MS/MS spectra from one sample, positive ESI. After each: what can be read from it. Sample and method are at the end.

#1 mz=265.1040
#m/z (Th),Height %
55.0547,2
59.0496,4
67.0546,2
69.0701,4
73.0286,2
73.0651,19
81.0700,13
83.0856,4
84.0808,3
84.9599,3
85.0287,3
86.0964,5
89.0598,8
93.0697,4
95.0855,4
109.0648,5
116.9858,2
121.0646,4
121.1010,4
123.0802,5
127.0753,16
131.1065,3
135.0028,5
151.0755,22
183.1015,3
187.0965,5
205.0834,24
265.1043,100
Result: Neutral losses: C2H4O2 to 205.0834. Small ions: 151.0755 C9H11O2+, 131.1065 C7H15O2+, 127.0753 C7H11O2+, 123.0802 C8H11O+, 121.1010 C9H13+, 121.0646 C8H9O+, 109.0648 C7H9O+, 95.0855 C7H11+, 93.0697 C7H9+, 89.0598 C4H9O2+, 86.0964 C5H12N+, 85.0287 C4H5O2+, 83.0856 C6H11+, 81.0700 C6H9+, 73.0651 C4H9O+, 73.0286 C3H5O2+, 69.0701 C5H9+, 67.0546 C5H7+, 59.0496 C3H7O+, 55.0547 C4H7+. Possible markers: 89.0598 (polyethylene glycol unit), 86.0964 (leucine or isoleucine immonium). Observed at 3.4 min.

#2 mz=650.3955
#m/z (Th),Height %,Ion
87.0441,100,C4H7O2+
89.0596,29,C4H9O2+
131.0702,5,C6H11O3+
133.0858,15,
177.1121,4,
219.1228,2,
Result: Likely CC(=O)OCCOCCOCCOCCOCCOCCOCCOCCOCCOCCOCCOCCOCCO (C28H56O15, [M+NH4]+). Class: Carboxylic acids and derivatives. Estimated probability 0.75. Observed at 3.4 min.
Possible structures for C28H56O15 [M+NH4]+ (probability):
  CC(=O)OCCOCCOCCOCCOCCOCCOCCOCCOCCOCCOCCOCCOCCO, p=75%
  something else, p=25%

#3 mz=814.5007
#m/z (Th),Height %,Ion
59.0496,10,C3H7O+
73.0287,2,
73.0651,3,
81.0337,2,
87.0441,97,C4H7O2+
89.0597,100,C4H9O2+
90.0630,3,
103.0390,7,C4H7O3+
103.0753,10,C5H11O2+
107.0703,3,
113.0596,5,C6H9O2+
117.0910,3,
121.0856,2,
131.0703,26,C6H11O3+
133.0859,61,
134.0891,3,
147.1016,4,
163.0969,2,
175.0965,18,C8H15O4+
177.1122,15,C8H17O4+
219.1227,4,
221.1394,2,
447.3465,6,C28H47O4+
Result: Likely formula C35H72O19 ([M+NH4]+, ion C35H76NO19+). This scan alone may not settle the call. Estimated probability 0.84. Observed at 3.4 min.
Possible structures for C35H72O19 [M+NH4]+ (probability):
  OCCOCCOCCOCCOCCOCCOCCOCCOCCOCCOCCOCCOCCOCCOCCOCCOCC(O)CO (in silico), p=6%
  OCCOCCOCCOCCOCC(COCCOCCOCCO)(COCCOCCOCCOCCO)COCCOCCOCCOCCO, p=4%
  something else, p=90%

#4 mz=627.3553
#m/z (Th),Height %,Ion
84.0389,3,
86.0964,2,
87.0442,24,C4H7O2+
89.0597,32,C4H9O2+
93.0697,2,C7H9+
103.0391,3,C4H7O3+
121.0661,2,
133.0857,15,
204.0816,3,
321.1215,3,
403.2085,3,
450.3014,5,
627.3583,100,C27H56NaO14+ (precursor)
Result: Tentatively COCCOCCOCCOCCOCCOCCOCCOCCOCCOCCOCCOCCOCCO (C27H56O14, [M+Na]+). Another ion of the same compound would help confirm this. Estimated probability 0.55. Observed at 3.3 min.

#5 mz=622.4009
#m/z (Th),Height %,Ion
59.0495,87,C3H7O+
73.0286,3,
73.0649,5,C4H9O+
87.0440,16,C4H7O2+
89.0597,100,C4H9O2+
103.0752,96,C5H11O2+
117.0909,6,C6H13O2+
131.0701,5,C6H11O3+
133.0858,54,
134.0893,2,
147.1014,27,C7H15O3+
175.0966,3,
177.1120,13,C8H17O4+
447.3466,4,
Result: Tentatively COCCOCCOCCOCCOCCOCCOCCOCCOCCOCCOCCOCCOCCO (C27H56O14, [M+NH4]+). Estimated probability 0.65. Observed at 3.3 min.
Possible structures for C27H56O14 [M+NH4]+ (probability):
  COCCOCCOCCOCCOCCOCCOCCOCCOCCOCCOCCOCCOCCO, p=65%
  something else, p=35%

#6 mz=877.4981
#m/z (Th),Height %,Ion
67.0546,7,C5H7+
79.0545,34,C6H7+
81.0337,46,C5H5O+
83.0492,24,C5H7O+
89.0597,27,C4H9O2+
91.0541,23,C7H7+
93.0699,10,C7H9+
95.0491,22,C6H7O+
95.0855,8,C7H11+
97.0650,5,C6H9O+
101.0600,4,C5H9O2+
105.0699,7,C8H9+
107.0491,10,C7H7O+
107.0853,6,C8H11+
109.0648,6,C7H9O+
119.0860,8,C9H11+
121.1013,5,C9H13+
125.0595,6,C7H9O2+
131.0854,8,C10H11+
133.0646,6,C9H9O+
133.1004,7,
151.0756,4,C9H11O2+
157.1014,6,C12H13+
183.1168,6,C14H15+
222.0397,4,
262.7211,5,
447.3462,5,C28H47O4+
877.4970,100,C38H78NaO20+ (precursor)
Result: Tentatively OCCOCCOCCOCCOCCOCCOCCOCCOCCOCCOCCOCCOCCOCCOCCOCCOCCOCCOCCO (C38H78O20, [M+Na]+). Class: Organooxygen compounds. Another ion of the same compound would help confirm this. Estimated probability 0.68. Observed at 3.4 min.

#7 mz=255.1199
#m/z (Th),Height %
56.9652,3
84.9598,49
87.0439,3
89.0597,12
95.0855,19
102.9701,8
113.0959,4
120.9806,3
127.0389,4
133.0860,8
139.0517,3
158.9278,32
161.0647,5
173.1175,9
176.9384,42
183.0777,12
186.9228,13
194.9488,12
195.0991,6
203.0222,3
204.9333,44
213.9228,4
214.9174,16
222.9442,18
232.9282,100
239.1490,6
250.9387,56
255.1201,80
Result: Reads as inorganic or metal-containing ion. Estimated probability 0.80. Observed at 3.4 min.

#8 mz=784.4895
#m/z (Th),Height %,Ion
73.0650,3,
87.0441,20,C4H7O2+
89.0597,100,C4H9O2+ from *CCOCCO
117.0909,2,
131.0702,5,C6H11O3+
133.0858,51,
175.0963,3,
177.1121,11,C8H17O4+ from *CCOCCOCCOCCO
Result: Likely HO-PEG17-OH, OCCOCCOCCOCCOCCOCCOCCOCCOCCOCCOCCOCCOCCOCCOCCOCCOCCO (C34H70O18, [M+NH4]+). Class: Organooxygen compounds. Estimated probability 0.87. Observed at 3.3 min.
Possible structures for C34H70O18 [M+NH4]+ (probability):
  HO-PEG17-OH, OCCOCCOCCOCCOCCOCCOCCOCCOCCOCCOCCOCCOCCOCCOCCOCCOCCO, p=87%
  something else, p=13%

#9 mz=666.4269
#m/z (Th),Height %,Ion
59.0496,87,C3H7O+
73.0287,3,
73.0650,6,C4H9O+
87.0441,17,C4H7O2+
89.0597,100,C4H9O2+
103.0753,92,C5H11O2+
104.0787,2,
117.0910,6,C6H13O2+
131.0703,5,C6H11O3+
133.0859,56,
134.0890,2,
147.1015,29,C7H15O3+
175.0966,3,
177.1121,12,C8H17O4+
447.3471,4,
Result: Tentatively COCCOCCOCCOCCOCCOCCOCCOCCOCCOCCOCCOCCOCCOCCO (C29H60O15, [M+NH4]+). Class: Organooxygen compounds. Estimated probability 0.70. Observed at 3.4 min.
Possible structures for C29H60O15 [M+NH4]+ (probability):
  COCCOCCOCCOCCOCCOCCOCCOCCOCCOCCOCCOCCOCCOCCO, p=70%
  something else, p=30%

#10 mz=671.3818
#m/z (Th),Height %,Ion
68.0411,1,
73.0283,1,C3H5O2+
79.0545,2,C6H7+
81.0336,2,C5H5O+
81.0700,1,C6H9+
83.0496,1,C5H7O+
87.0442,5,C4H7O2+
89.0597,11,C4H9O2+
91.0546,1,C7H7+
95.0494,1,C6H7O+
97.0645,1,C6H9O+
102.9434,1,
103.0752,1,C5H11O2+
107.0853,1,C8H11+
128.8908,1,
133.0864,6,
145.1010,1,C11H13+
224.1917,1,
270.1230,2,
440.9083,1,
671.3834,100,C29H60NaO15+ (precursor)
Result: Tentatively COCCOCCOCCOCCOCCOCCOCCOCCOCCOCCOCCOCCOCCOCCO (C29H60O15, [M+Na]+). Class: Organooxygen compounds. Another ion of the same compound would help confirm this. Estimated probability 0.66. Observed at 3.4 min.

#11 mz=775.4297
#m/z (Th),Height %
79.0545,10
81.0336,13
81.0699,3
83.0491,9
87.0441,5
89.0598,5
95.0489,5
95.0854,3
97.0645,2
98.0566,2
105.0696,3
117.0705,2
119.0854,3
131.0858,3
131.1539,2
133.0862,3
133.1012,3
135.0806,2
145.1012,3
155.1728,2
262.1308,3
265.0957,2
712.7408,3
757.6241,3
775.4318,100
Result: Small ions: 145.1012 C11H13+, 135.0806 C9H11O+, 131.1539 C7H19N2+, 131.0858 C10H11+, 119.0854 C9H11+, 105.0696 C8H9+, 97.0645 C6H9O+, 95.0854 C7H11+, 95.0489 C6H7O+, 89.0598 C4H9O2+, 87.0441 C4H7O2+, 83.0491 C5H7O+, 81.0699 C6H9+, 81.0336 C5H5O+, 79.0545 C6H7+. Possible markers: 89.0598 (polyethylene glycol unit). Observed at 3.3 min.

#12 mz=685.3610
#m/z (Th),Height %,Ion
61.0896,2,
69.0339,2,C4H5O+
73.0285,2,C3H5O2+
79.0544,2,C6H7+
81.0335,4,C5H5O+
81.0697,2,C6H9+
83.0491,3,C5H7O+
87.0441,15,C4H7O2+
89.0596,36,C4H9O2+
91.0539,2,C7H7+
95.0488,2,C6H7O+
105.0696,2,C8H9+
113.0595,2,C6H9O2+
131.0704,2,C6H11O3+
133.0858,18,
173.0774,1,C6H14NaO4+
177.1116,6,C8H17O4+
200.7792,2,
205.1243,2,
245.9734,2,
275.9313,2,
302.7496,1,
347.7450,2,
417.8387,2,
610.2183,2,
685.3624,100,C29H58NaO16+ (precursor)
Result: Likely formula C29H58O16 ([M+Na]+, ion C29H58NaO16+). Class: Carboxylic acids and derivatives. Another ion of the same compound would help confirm this. Estimated probability 0.75. Observed at 3.4 min.

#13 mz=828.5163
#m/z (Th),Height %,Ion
73.0650,3,
87.0441,23,C4H7O2+
89.0597,100,C4H9O2+ from *CCOCCO
117.0908,3,
131.0702,6,C6H11O3+
133.0858,51,
175.0963,3,
177.1121,11,C8H17O4+ from *CCOCCOCCOCCO
447.3463,2,
Result: Likely OCCOCCOCCOCCOCCOCCOCCOCCOCCOCCOCCOCCOCCOCCOCCOCCOCCOCCO (C36H74O19, [M+NH4]+). Estimated probability 0.70. Observed at 3.4 min.
Possible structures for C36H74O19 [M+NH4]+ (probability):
  OCCOCCOCCOCCOCCOCCOCCOCCOCCOCCOCCOCCOCCOCCOCCOCCOCCOCCO, p=70%
  something else, p=30%

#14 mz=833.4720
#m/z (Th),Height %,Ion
51.0026,2,
67.0688,1,
79.0544,9,C6H7+
80.0014,2,
81.0337,18,C5H5O+
81.0699,3,C6H9+
83.0491,9,C5H7O+
89.0597,12,C4H9O2+
91.0544,3,C7H7+
93.0698,4,C7H9+
95.0490,7,C6H7O+
97.0644,2,C6H9O+
99.0439,2,C5H7O2+
105.0696,4,C8H9+
119.0856,2,C9H11+
123.0801,3,C8H11O+
129.0699,3,C10H9+
131.0857,4,C10H11+
133.0649,2,C9H9O+
133.0857,7,
317.7938,2,
362.8800,2,
596.8457,2,
741.9669,2,
742.2460,2,
831.0294,3,
833.4703,100,C36H74NaO19+ (precursor)
Result: Tentatively OCCOCCOCCOCCOCCOCCOCCOCCOCCOCCOCCOCCOCCOCCOCCOCCOCCOCCO (C36H74O19, [M+Na]+). Class: Organooxygen compounds. Another ion of the same compound would help confirm this. Estimated probability 0.64. Observed at 3.4 min.

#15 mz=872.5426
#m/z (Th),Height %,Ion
73.0650,3,
87.0441,25,C4H7O2+
89.0597,100,C4H9O2+ from *CCOCCO
117.0909,3,
131.0703,6,C6H11O3+
133.0859,55,
175.0964,3,
177.1121,11,C8H17O4+ from *CCOCCOCCOCCO
447.3471,3,
Result: Likely OCCOCCOCCOCCOCCOCCOCCOCCOCCOCCOCCOCCOCCOCCOCCOCCOCCOCCOCCO (C38H78O20, [M+NH4]+). Class: Organooxygen compounds. Estimated probability 0.73. Observed at 3.4 min.
Possible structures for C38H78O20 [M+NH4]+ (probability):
  OCCOCCOCCOCCOCCOCCOCCOCCOCCOCCOCCOCCOCCOCCOCCOCCOCCOCCOCCO, p=73%
  something else, p=27%

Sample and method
Organism or sample type: Homo sapiens
Instrument: Q Exactive
Study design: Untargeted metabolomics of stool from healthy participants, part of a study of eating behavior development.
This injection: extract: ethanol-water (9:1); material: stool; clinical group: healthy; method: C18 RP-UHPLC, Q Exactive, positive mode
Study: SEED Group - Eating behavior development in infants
